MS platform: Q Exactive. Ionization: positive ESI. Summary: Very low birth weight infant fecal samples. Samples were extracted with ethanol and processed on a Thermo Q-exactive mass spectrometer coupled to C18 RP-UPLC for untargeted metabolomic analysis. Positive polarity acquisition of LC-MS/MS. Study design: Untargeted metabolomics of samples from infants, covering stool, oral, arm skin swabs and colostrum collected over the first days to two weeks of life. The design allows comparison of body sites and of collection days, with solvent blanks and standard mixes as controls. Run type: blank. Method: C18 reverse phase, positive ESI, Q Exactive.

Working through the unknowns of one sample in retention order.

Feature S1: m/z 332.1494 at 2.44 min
**INTENSE, over 40%** 149.0599 [C9H9O2+]
**MODERATE, 10 to 40%** 150.0631
**FAINT, up to 10%** 105.0335 [C7H5O+]
Interpretation: [M+NH4]+ of C18H18O5; best candidate, uncertain: Diethylene glycol dibenzoate, O=C(OCCOCCOC(=O)c1ccccc1)c1ccccc1. Class: Benzene and substituted derivatives.
Ranked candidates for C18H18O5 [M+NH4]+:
70% Diethylene glycol dibenzoate, O=C(OCCOCCOC(=O)c1ccccc1)c1ccccc1
30% none of these

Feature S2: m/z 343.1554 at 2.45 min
**INTENSE, over 40%** 105.0336 [C7H5O+],163.0754 [C10H11O2+]
**MODERATE, 10 to 40%** 164.0789
**FAINT, up to 10%** 81.0700,89.0598,106.0365,123.1168 [C9H15+],133.0862,202.1079
Interpretation: [M+H]+ of C20H22O5; best candidate, uncertain: Di(propylene glycol) dibenzoate, CC(COCC(C)OC(=O)c1ccccc1)OC(=O)c1ccccc1. Class: Benzene and substituted derivatives.
Ranked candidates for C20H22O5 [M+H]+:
61% Di(propylene glycol) dibenzoate, CC(COCC(C)OC(=O)c1ccccc1)OC(=O)c1ccccc1
11% 2-(2-benzoyloxypropoxy)propyl benzoate, CC(COC(=O)c1ccccc1)OCC(C)OC(=O)c1ccccc1
10% 3-(3-benzoyloxypropoxy)propyl benzoate, O=C(OCCCOCCCOC(=O)c1ccccc1)c1ccccc1
9% 2-(1-benzoyloxypropan-2-yloxy)propyl benzoate, CC(COC(=O)c1ccccc1)OC(C)COC(=O)c1ccccc1
9% none of these

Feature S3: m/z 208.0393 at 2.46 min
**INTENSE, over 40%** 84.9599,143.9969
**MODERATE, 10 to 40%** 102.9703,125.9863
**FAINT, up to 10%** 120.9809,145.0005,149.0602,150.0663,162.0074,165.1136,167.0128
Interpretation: Probably not a sample metabolite as such: calcium adduct ion, CaC7H10N3O2+.

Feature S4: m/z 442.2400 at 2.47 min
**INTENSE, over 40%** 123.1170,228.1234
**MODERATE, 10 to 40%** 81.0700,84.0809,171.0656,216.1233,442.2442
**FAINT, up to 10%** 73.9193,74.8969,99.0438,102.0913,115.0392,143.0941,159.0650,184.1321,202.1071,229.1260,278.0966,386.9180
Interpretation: Low-mass fragments fit 123.1170 C9H15+, 84.0809 C5H10N+, 81.0700 C6H9+. No confident formula. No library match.

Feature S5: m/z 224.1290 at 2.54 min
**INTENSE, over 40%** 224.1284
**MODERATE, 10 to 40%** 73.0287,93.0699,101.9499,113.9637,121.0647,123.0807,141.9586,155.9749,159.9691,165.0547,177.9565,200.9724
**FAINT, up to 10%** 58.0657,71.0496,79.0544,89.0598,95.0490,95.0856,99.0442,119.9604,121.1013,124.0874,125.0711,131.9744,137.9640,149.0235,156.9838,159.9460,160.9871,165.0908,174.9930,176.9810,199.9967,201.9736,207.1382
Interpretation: Ion formula probably C12H18NO3+. This scan alone may not settle the call. Some main peaks are unassigned, so the spectrum may be mixed.

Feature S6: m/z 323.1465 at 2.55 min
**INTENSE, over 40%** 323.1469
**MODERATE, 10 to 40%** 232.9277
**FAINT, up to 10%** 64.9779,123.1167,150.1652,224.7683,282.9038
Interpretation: Ion formula probably C15H24NaO6+. This scan alone may not settle the call.

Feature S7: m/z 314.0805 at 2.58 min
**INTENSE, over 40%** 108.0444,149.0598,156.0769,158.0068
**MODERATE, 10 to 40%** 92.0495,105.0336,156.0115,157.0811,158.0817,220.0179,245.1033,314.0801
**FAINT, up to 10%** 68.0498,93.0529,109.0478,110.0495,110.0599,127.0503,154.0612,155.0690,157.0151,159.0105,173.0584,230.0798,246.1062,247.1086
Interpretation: Low-mass fragments fit 92.0495 C6H6N+. Ranked ion formulas (unconfirmed): C12H16N3O5S+ 0.45. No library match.

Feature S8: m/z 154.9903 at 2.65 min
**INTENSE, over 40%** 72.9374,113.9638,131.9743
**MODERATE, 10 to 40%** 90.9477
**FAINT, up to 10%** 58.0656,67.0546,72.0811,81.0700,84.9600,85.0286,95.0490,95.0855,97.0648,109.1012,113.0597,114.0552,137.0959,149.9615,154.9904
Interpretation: Reads as inorganic or metal-containing ion.

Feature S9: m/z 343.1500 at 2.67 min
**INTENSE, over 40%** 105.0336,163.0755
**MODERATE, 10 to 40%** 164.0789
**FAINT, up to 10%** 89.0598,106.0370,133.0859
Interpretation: Ranked ion formulas (unconfirmed): C15H23N2O7+ 0.32. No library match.

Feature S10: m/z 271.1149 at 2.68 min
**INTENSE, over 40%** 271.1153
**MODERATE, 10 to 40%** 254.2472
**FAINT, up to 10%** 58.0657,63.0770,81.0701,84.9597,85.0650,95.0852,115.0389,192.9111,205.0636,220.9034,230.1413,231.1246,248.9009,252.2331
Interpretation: The ion is C11H20NaO6+. This ion alone may not settle the call.

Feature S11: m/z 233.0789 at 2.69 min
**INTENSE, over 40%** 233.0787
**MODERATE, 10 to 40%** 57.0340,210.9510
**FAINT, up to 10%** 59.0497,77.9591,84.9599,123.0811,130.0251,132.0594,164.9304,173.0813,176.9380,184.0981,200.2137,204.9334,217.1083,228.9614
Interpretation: The ion is C11H14NaO4+. This scan alone may not settle the call.

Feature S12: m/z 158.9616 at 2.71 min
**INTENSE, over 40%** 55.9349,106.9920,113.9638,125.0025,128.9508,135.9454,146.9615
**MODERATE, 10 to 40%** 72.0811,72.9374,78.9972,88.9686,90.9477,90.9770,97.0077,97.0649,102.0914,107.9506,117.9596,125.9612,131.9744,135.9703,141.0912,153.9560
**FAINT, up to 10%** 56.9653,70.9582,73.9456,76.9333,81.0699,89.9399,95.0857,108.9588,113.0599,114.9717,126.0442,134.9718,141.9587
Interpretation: Reads as inorganic or metal-containing ion.

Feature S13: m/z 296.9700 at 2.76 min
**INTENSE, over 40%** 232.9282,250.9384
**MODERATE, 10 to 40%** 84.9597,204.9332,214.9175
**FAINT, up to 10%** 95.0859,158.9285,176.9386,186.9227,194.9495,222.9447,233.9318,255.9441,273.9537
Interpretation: Reads as inorganic or metal-containing ion.

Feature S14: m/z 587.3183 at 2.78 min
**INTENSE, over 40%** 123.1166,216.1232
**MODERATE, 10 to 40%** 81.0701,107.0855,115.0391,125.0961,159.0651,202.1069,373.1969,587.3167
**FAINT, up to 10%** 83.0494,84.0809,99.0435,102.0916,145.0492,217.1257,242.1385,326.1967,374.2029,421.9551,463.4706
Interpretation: Low-mass fragments fit 123.1166 C9H15+, 115.0391 C5H7O3+, 107.0855 C8H11+, 84.0809 C5H10N+, 81.0701 C6H9+. No confident formula. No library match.

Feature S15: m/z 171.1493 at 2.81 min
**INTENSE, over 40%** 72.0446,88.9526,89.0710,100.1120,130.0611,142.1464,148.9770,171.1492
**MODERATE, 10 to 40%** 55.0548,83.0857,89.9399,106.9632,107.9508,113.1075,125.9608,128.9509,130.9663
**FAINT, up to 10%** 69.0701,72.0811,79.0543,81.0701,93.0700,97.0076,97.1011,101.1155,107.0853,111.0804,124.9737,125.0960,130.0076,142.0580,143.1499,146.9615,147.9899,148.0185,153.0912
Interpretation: C9H19N2O+; most likely C9H18N2O as [M+H]+. No structure assigned.

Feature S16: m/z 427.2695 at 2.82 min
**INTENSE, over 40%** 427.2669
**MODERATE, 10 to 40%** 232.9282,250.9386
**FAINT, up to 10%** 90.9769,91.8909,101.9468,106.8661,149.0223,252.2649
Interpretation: Ion formula probably C21H40NaO7+. This ion alone may not settle the call.
